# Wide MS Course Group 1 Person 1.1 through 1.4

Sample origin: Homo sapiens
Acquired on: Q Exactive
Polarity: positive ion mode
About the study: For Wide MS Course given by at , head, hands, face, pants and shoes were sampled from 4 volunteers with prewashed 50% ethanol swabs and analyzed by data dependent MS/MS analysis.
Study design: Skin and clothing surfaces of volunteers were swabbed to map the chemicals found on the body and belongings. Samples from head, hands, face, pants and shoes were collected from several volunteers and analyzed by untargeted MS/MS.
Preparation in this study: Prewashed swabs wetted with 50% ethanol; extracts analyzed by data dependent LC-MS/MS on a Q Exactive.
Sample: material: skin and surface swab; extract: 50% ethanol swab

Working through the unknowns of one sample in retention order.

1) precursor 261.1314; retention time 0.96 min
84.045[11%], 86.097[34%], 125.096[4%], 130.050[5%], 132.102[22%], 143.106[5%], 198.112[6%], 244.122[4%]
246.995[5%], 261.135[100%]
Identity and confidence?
Fragments with one fitting formula: 125.096 C8H13O+, 86.097 C5H12N+, 84.045 C4H6NO+. Formula: undetermined. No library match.

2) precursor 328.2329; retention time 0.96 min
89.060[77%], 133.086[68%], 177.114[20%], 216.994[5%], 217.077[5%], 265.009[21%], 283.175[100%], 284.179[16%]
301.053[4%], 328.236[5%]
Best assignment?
Tentative composition C14H34NO7+.
Peaks:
- m/z 89.060 C4H9O2+
- m/z 133.086 C6H13O3+ loss of C8H21NO4
- m/z 177.114 C11H15NO+•
- m/z 283.175 C12H27O7+ loss of C2H7N
- m/z 328.236 C14H34NO7+ precursor

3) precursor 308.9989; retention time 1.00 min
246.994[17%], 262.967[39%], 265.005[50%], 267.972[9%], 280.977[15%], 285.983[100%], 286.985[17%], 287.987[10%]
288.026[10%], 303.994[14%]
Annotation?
Likely iron adduct ion: FeC11H13N2O3S+.

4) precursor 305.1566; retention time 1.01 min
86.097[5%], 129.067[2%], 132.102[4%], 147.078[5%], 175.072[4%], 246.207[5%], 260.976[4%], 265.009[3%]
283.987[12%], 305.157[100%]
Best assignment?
Fragments with one fitting formula: 132.102 C6H14NO2+, 86.097 C5H12N+. Formula: undetermined. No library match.

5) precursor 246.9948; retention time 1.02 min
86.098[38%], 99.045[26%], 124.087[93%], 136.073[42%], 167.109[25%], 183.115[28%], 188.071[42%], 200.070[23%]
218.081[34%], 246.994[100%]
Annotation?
Formula: undetermined. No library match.

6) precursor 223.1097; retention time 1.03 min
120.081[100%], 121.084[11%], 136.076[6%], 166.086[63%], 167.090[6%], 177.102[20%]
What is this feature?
[M+H]+ of C11H14N2O3; a weak lead is Glycyl-phenylalanine, NCC(=O)NC(Cc1ccccc1)C(=O)O or something close to it.
Possible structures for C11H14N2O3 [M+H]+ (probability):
- 11% Glycyl-phenylalanine, NCC(=O)NC(Cc1ccccc1)C(=O)O
- 89% something else
Peaks:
- m/z 120.081 C8H10N+ loss of C3H5NO3
- m/z 136.076 C8H10NO+ loss of C3H5NO2
- m/z 166.086 C9H12NO2+ loss of C2H3NO
- m/z 177.102 C10H13N2O+ loss of CH2O2

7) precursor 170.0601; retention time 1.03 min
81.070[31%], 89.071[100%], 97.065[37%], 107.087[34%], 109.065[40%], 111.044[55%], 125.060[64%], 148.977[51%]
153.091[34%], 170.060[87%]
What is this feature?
Composition C11H8NO+; not identified further. This ion alone may not settle the call. Some main peaks are unassigned, so the spectrum may be mixed.

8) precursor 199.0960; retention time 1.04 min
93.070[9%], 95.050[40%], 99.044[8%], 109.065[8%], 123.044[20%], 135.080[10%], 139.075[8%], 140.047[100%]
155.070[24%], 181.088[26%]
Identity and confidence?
Ion C10H15O4+, likely [M+H]+ of C10H14O4; structure open. This scan alone may not settle the call.
Peaks:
- m/z 93.070 C7H9+ loss of C3H6O4
- m/z 95.050 C6H7O+ loss of C4H8O3
- m/z 99.044 C5H7O2+ loss of C5H8O2
- m/z 109.065 C7H9O+ loss of C3H6O3
- m/z 123.044 C7H7O2+ loss of C3H8O2
- m/z 135.080 C9H11O+ loss of CH2O2 + H2O
- m/z 139.075 C8H11O2+ loss of C2H4O2
- m/z 140.047 C7H8O3+•
- m/z 155.070 C8H11O3+ loss of C2H4O

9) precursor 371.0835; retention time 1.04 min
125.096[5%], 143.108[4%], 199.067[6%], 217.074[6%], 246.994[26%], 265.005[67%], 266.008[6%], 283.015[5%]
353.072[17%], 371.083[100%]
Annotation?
Mass differences fit H2O to 353.072. Fragments with one fitting formula: 125.096 C8H13O+. Candidate ion formulas, none certain: C19H13F2N2O4+ 0.74. If right, neutral C19H12F2N2O4, [M+H]+. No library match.

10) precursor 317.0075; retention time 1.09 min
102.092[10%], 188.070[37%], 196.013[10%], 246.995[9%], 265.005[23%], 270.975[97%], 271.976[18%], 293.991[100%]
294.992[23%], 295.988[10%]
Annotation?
Fragments with one fitting formula: 102.092 C5H12NO+. Formula: undetermined. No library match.

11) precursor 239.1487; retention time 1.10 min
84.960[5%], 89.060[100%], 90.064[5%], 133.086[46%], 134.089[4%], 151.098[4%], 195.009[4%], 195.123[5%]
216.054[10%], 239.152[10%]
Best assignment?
Tentatively pentaethylene glycol, OCCOCCOCCOCCOCCO (C10H22O6, [M+H]+). Class: Organooxygen compounds.
Possible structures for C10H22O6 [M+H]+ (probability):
- 52% pentaethylene glycol, OCCOCCOCCOCCOCCO
- 48% something else
Peaks:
- m/z 89.060 C4H9O2+ loss of C6H14O4
- m/z 133.086 C6H13O3+ loss of C4H10O3
- m/z 195.123 C8H19O5+ loss of C2H4O

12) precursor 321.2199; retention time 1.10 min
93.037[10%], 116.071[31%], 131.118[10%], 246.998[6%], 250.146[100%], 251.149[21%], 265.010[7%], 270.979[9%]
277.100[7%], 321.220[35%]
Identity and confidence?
Fragments with one fitting formula: 131.118 C6H15N2O+, 116.071 C5H10NO2+. Formula: undetermined. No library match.

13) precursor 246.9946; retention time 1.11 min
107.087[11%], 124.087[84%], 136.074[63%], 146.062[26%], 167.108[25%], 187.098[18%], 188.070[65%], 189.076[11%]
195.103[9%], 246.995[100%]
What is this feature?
Formula: undetermined. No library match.

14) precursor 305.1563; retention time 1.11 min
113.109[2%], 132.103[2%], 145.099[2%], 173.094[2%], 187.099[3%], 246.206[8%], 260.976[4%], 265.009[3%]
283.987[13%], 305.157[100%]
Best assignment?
Composition C12H26NaO7+; not identified further. This ion alone may not settle the call.

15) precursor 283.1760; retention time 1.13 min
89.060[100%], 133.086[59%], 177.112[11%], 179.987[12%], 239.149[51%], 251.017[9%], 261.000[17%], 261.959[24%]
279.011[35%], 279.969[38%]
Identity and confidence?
Tentatively Hexaethylene glycol, OCCOCCOCCOCCOCCOCCO (C12H26O7, [M+H]+).
Possible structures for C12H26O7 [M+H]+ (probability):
- 58% Hexaethylene glycol, OCCOCCOCCOCCOCCOCCO
- 42% something else
Peaks:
- m/z 89.060 C4H9O2+ loss of C8H18O5
- m/z 133.086 C6H13O3+ loss of C6H14O4
- m/z 177.112 C8H17O4+ loss of C4H10O3
- m/z 239.149 C10H23O6+ loss of C2H4O

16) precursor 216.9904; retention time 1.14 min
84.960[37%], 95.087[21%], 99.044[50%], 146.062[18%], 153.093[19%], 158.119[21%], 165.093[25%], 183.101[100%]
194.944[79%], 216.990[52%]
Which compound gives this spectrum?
Formula: undetermined. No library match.

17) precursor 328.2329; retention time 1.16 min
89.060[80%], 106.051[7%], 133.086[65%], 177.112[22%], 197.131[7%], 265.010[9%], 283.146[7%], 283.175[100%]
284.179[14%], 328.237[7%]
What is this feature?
Tentatively CCOCCOCCOCCOCCOCCOCCO (C14H30O7, [M+NH4]+). Class: Organooxygen compounds.
Possible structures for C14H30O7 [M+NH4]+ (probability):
- 61% CCOCCOCCOCCOCCOCCOCCO
- 39% something else
Peaks:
- m/z 89.060 C4H9O2+
- m/z 133.086 C6H13O3+ loss of C8H21NO4
- m/z 177.112 C8H17O4+ loss of C6H17NO3
- m/z 283.175 C12H27O7+ loss of C2H7N

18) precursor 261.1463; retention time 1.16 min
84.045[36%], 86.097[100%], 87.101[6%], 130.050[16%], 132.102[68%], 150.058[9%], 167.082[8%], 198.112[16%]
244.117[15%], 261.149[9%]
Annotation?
[M+H]+ of C11H20N2O5; a weak lead is gamma-Glutamylleucine, CC(C)CC(NC(=O)CCC(N)C(=O)O)C(=O)O or something close to it.
Possible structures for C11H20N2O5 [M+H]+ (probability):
- 38% gamma-Glutamylleucine, CC(C)CC(NC(=O)CCC(N)C(=O)O)C(=O)O
- 11% gamma-Glu-Ile, CCC(C)C(NC(=O)CCC(N)C(=O)O)C(=O)O
- 3% 2-[[(4S)-4-amino-4-carboxybutanoyl]amino]hexanoic acid, CCCCC(NC(=O)CCC(N)C(=O)O)C(=O)O
- 48% something else
Peaks:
- m/z 84.045 C4H6NO+ loss of C7H15NO4
- m/z 86.097 C5H12N+ loss of C6H9NO5
- m/z 130.050 C5H8NO3+ loss of C6H13NO2
- m/z 132.102 C6H14NO2+ loss of C5H7NO3
- m/z 167.082 C8H11N2O2+ loss of C3H10O3
- m/z 198.112 C10H16NO3+ loss of CH5NO2
- m/z 244.117 C11H18NO5+ loss of NH3

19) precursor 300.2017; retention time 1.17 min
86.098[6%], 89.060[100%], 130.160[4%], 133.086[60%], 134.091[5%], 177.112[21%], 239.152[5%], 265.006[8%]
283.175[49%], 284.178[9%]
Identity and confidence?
Tentatively Hexaethylene glycol, OCCOCCOCCOCCOCCOCCO (C12H26O7, [M+NH4]+). This ion alone may not settle the call.
Peaks:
- m/z 89.060 C4H9O2+
- m/z 133.086 C6H13O3+ loss of C6H17NO4
- m/z 283.175 C12H27O7+ loss of NH3

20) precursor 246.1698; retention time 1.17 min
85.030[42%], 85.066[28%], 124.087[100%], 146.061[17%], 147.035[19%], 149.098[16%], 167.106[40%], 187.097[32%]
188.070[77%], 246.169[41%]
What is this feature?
Tentative composition C12H24NO4+.

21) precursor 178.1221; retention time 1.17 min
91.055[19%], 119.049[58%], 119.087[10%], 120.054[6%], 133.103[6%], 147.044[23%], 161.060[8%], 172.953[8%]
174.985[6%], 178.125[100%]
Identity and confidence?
Mass differences fit C3H9N to 119.049. Fragments with one fitting formula: 91.055 C7H7+. Formula: undetermined. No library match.

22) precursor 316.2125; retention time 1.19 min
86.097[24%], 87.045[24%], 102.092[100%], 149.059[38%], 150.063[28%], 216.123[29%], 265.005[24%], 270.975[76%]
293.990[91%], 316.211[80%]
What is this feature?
[M+H]+ of C16H29NO5; a weak lead is COC(=O)CCC(=O)OCCN1C(C)(C)CC(O)CC1(C)C or something close to it.

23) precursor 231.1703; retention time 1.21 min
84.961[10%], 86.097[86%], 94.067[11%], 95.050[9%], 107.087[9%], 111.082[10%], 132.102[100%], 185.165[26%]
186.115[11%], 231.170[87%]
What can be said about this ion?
Ion C11H23N2O3+, likely [M+H]+ of C11H22N2O3; structure open. Class: Carboxylic acids and derivatives. This scan alone may not settle the call.
Peaks:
- m/z 86.097 C5H12N+ loss of C6H11NO3
- m/z 132.102 C6H14NO2+ loss of C5H9NO
- m/z 185.165 C10H21N2O+ loss of CH2O2
- m/z 231.170 C11H23N2O3+ precursor

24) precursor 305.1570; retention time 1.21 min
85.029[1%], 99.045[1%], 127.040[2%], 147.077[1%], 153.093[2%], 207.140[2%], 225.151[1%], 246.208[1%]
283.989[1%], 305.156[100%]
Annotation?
Composition C12H26NaO7+; not identified further. This ion alone may not settle the call.

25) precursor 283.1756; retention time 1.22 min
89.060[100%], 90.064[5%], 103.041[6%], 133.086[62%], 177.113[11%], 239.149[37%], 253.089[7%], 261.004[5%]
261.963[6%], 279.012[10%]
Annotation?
Likely Hexaethylene glycol, OCCOCCOCCOCCOCCOCCO (C12H26O7, [M+H]+). Class: Organooxygen compounds. This scan alone may not settle the call.
Possible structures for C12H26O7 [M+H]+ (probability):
- 76% Hexaethylene glycol, OCCOCCOCCOCCOCCOCCO
- 24% something else
Peaks:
- m/z 89.060 C4H9O2+ (piece *CCOCCO)
- m/z 133.086 C6H13O3+ (piece *CCOCCOCCO)
- m/z 177.113 C8H17O4+ (piece *CCOCCOCCOCCO)
- m/z 239.149 C10H23O6+ loss of C2H4O

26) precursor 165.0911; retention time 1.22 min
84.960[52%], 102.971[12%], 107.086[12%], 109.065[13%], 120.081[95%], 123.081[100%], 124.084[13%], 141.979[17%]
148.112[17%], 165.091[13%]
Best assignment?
Mass differences fit C2H2O to 123.081. Fragments with one fitting formula: 123.081 C8H11O+, 120.081 C8H10N+, 109.065 C7H9O+, 107.086 C8H11+. Formula: undetermined. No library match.

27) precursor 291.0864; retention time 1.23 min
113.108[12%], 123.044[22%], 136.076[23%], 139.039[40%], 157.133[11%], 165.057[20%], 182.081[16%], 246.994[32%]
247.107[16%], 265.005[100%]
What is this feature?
Likely epicatechin, Oc1cc(O)c2c(c1)OC(c1ccc(O)c(O)c1)C(O)C2 (C15H14O6, [M+H]+). Some main peaks are unassigned, so the spectrum may be mixed.

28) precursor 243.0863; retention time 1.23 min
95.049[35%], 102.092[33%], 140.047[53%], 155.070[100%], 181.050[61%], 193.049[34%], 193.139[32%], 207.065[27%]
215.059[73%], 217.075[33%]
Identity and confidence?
Mass differences fit 2 H2O to 207.065. Fragments with one fitting formula: 155.070 C8H11O3+, 95.049 C6H7O+. Formula: undetermined. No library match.

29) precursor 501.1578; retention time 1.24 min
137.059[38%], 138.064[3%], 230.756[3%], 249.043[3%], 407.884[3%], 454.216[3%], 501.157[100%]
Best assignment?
[M+Na]+ of C20H30O13; a weak lead is Kelampayoside A, COc1cc(OC2OC(COC3OCC(O)(CO)C3O)C(O)C(O)C2O)cc(OC)c1OC or something close to it. This scan alone may not settle the call.
Possible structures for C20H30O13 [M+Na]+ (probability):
- 9% Kelampayoside A, COc1cc(OC2OC(COC3OCC(O)(CO)C3O)C(O)C(O)C2O)cc(OC)c1OC
- 5% COc1cc(OC2OC(COC3OCC(O)C(O)C3O)C(O)C(O)C2O)cc(OC)c1OC
- 86% something else
Peaks:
- m/z 137.059 C8H9O2+
- m/z 501.157 C20H30NaO13+ precursor

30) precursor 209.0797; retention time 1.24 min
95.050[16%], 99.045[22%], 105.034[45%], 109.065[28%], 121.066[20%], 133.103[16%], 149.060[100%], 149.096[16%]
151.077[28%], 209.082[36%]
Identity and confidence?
Mass differences fit C2H4O2 to 149.060. Fragments with one fitting formula: 109.065 C7H9O+, 99.045 C5H7O2+. Formula: undetermined. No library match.

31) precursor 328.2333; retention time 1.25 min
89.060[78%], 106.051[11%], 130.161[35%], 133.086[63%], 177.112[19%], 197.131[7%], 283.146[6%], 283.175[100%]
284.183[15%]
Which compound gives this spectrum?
Tentatively CCOCCOCCOCCOCCOCCOCCO (C14H30O7, [M+NH4]+). Class: Organooxygen compounds.
Possible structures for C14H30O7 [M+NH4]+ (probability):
- 60% CCOCCOCCOCCOCCOCCOCCO
- 40% something else
Peaks:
- m/z 89.060 C4H9O2+
- m/z 133.086 C6H13O3+ loss of C8H21NO4
- m/z 177.112 C8H17O4+ loss of C6H17NO3
- m/z 283.175 C12H27O7+ loss of C2H7N

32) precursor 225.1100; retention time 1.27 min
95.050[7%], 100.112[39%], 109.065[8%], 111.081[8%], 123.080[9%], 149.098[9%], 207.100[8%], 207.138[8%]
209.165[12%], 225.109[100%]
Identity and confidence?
Tentative composition C10H18NaO4+. This scan alone may not settle the call.

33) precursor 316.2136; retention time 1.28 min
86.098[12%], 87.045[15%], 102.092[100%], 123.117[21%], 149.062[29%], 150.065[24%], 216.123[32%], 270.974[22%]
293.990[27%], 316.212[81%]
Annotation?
[M+H]+ of C16H29NO5; a weak lead is COC(=O)CCC(=O)OCCN1C(C)(C)CC(O)CC1(C)C or something close to it.
Possible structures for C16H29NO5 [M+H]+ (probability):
- 18% COC(=O)CCC(=O)OCCN1C(C)(C)CC(O)CC1(C)C
- 82% something else
Peaks:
- m/z 102.092 C5H12NO+
- m/z 123.117 C9H15+ loss of C7H15NO5
- m/z 216.123 C10H18NO4+ loss of C6H12O
- m/z 316.212 C16H30NO5+ precursor

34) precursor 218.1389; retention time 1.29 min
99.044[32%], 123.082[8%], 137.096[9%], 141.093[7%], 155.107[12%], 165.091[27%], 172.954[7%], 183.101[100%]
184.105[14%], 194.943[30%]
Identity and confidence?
Tentative composition C10H20NO4+. This ion alone may not settle the call.
Peaks:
- m/z 99.044 C5H7O2+ loss of C5H13NO2
- m/z 137.096 C9H13O+ loss of CH7NO3
- m/z 155.107 C9H15O2+ loss of CH5NO2
- m/z 165.091 C10H13O2+ loss of 2 H2O + NH3
- m/z 183.101 C10H15O3+ loss of H2O + NH3
